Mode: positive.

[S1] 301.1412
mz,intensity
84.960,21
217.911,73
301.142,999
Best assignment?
Tentative composition C16H22NaO4+. A better scan would help confirm this. The spectrum may be mixed. Retention 7.2 min. CE 40.

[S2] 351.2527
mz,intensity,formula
90.977,788,
93.070,395,C7H9+
105.070,292,C8H9+
119.086,260,C9H11+
133.101,263,C10H13+
147.117,296,C11H15+
161.133,228,C12H17+ (loss of C9H18O4)
215.249,247,
241.195,230,C18H25+ (loss of C3H10O4)
259.206,606,C18H27O+ (loss of C3H8O3)
282.905,424,
319.193,984,
337.203,705,
351.257,999,precursor
Best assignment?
Tentative composition C21H35O4+. The spectrum may be mixed. Retention 7.2 min. CE 40.

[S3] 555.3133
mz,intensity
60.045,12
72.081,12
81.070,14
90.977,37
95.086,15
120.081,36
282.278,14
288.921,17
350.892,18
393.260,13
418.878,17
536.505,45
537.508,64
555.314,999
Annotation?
Precursor loses C6H10O5 to 393.260. Small ions: 120.081 C8H10N+, 95.086 C7H11+, 81.070 C6H9+, 72.081 C4H10N+, 60.045 C2H6NO+. Often a marker: 120.081 (phenylalanine immonium); isomers are possible. No confident formula. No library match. Retention 7.2 min. CE 40.

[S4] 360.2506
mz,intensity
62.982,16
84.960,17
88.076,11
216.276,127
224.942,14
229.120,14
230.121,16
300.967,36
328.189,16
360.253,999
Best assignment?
Tentative composition C20H35NNaO3+. Another ion of the same compound would help confirm this. The spectrum may be mixed. Retention 7.2 min. CE 40.

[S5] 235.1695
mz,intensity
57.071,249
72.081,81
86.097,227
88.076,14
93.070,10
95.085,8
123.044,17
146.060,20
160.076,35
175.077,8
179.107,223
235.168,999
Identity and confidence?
Precursor loses C4H8 to 179.107. Small ions: 123.044 C7H7O2+, 86.097 C5H12N+, 72.081 C4H10N+, 57.071 C4H9+. Often a marker: 86.097 (leucine or isoleucine immonium); isomers are possible. No confident formula. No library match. The spectrum may be mixed. Retention 7.2 min. CE 40.

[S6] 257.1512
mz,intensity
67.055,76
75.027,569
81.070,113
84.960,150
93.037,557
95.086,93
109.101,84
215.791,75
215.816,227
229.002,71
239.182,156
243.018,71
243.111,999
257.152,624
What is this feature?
The ion is C15H22NaO2+. Another ion of the same compound would help confirm this. The spectrum may be mixed. Retention 7.2 min. CE 40.

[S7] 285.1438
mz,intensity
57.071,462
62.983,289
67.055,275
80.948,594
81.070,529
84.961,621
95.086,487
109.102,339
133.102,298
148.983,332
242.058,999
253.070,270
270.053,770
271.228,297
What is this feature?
Small ions: 133.102 C10H13+, 109.102 C8H13+, 95.086 C7H11+, 81.070 C6H9+, 67.055 C5H7+. No confident formula. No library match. The spectrum may be mixed. Retention 7.2 min. CE 40.

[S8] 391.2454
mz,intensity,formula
149.023,11,C8H5O3+
300.963,6,
323.160,16,
359.219,9,C20H32NaO4+ (loss of CH4O)
373.235,6,C21H34NaO4+ (loss of H2O)
391.245,999,precursor
Annotation?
Tentative composition C21H36NaO5+. Retention 7.2 min. CE 40.
Candidates for C21H36O5 [M+Na]+, with the chance of each: CCCCCC(O)C=CC1C(O)CC(O)C1CC=CCCCC(=O)OC 0.43; CCCCCC(O)C=CC1C(O)CC(=O)C1CCCCCCC(=O)OC 0.09; CCCCCC(O)C=CC1C(O)CC(OC)C1CC=CCCCC(=O)O 0.04; something else 0.44

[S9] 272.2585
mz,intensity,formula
57.071,100,C4H9+
58.066,215,C3H8N+
62.061,9,C2H8NO+
71.086,50,C5H11+
85.102,20,C6H13+ (loss of C10H21NO2)
90.977,17,
104.071,196,C4H10NO2+ (loss of C12H24)
215.885,10,
215.911,9,
272.258,999,precursor
Identity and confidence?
[M+H]+ of C16H33NO2; a weak lead is 2-(Dodecyldimethylammonio)acetate, CCCCCCCCCCCC[N+](C)(C)CC(=O)[O-] or something close to it. Likely class: Carboxylic acids and derivatives. Retention 7.2 min. CE 40.
Candidates for C16H33NO2 [M+H]+, with the chance of each: 2-(Dodecyldimethylammonio)acetate, CCCCCCCCCCCC[N+](C)(C)CC(=O)[O-] 0.68; something else 0.32

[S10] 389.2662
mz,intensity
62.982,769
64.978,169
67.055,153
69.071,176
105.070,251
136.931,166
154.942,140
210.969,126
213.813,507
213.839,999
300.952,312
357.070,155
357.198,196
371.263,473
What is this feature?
Small ions: 105.070 C8H9+, 69.071 C5H9+, 67.055 C5H7+. No confident formula. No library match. Retention 7.2 min. CE 40.

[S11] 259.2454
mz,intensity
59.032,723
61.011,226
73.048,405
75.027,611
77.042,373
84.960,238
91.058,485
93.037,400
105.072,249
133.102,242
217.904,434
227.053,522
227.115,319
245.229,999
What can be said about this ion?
No confident formula. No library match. The spectrum may be mixed. Retention 7.2 min. CE 40.

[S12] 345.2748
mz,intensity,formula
226.217,999,C14H28NO+ (loss of C4H9NO3)
227.220,68,
345.277,171,precursor
Annotation?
Likely formula C18H36N2O4 ([M+H]+, ion C18H37N2O4+). Likely class: Carboxylic acids and derivatives. Retention 7.2 min. CE 40.
Candidates for C18H36N2O4 [M+H]+, with the chance of each: CCCCCCCCCCCC(=O)NCCN(CCO)CC(=O)O 0.48; something else 0.52

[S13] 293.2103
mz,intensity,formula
67.055,78,C5H7+
69.071,66,C5H9+
81.070,97,C6H9+
90.977,119,
93.070,77,C7H9+
95.086,70,C7H11+ (loss of C11H18O3)
107.086,72,C8H11+ (loss of C10H18O3)
109.101,54,C8H13+ (loss of C10H16O3)
126.052,54,
156.954,95,
233.106,136,
275.200,97,
277.216,104,
293.210,999,precursor
What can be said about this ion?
The ion is C18H29O3+. Likely class: Fatty Acyls. A better scan would help confirm this. The spectrum may be mixed. Retention 7.2 min. CE 40.

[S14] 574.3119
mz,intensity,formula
86.097,269,C5H12N+
104.107,999,C5H14NO+
146.982,302,C2H5NaO4P+
206.057,116,C5H14NNaO4P+
217.059,74,
217.086,100,
303.157,103,
321.095,104,
391.246,65,C21H36NaO5+ (loss of C5H14NO4P)
427.148,295,
486.223,414,C21H38NNaO8P+ (loss of C5H12O)
497.230,87,
515.239,185,C23H41NaO9P+ (loss of C3H9N)
574.308,175,precursor
Which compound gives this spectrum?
A weak lead: LPC 18:2;O2, C26H50NO9P, [M+Na]+. Retention 7.2 min. CE 40.

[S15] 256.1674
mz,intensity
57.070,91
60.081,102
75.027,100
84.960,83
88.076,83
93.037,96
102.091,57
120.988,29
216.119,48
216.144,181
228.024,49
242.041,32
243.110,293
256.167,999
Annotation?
Small ions: 88.076 C4H10NO+, 60.081 C3H10N+, 57.070 C4H9+. No confident formula. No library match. The spectrum may be mixed. Retention 7.2 min. CE 40.

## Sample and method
Organism: Triticum aestivum
Mass spectrometer: Thermo Q Exactive HF-X Orbitrap
Method: positive polarity, C18
Material: grain
Extract: 80% methanol
Strain: Zhengmai 7698
Run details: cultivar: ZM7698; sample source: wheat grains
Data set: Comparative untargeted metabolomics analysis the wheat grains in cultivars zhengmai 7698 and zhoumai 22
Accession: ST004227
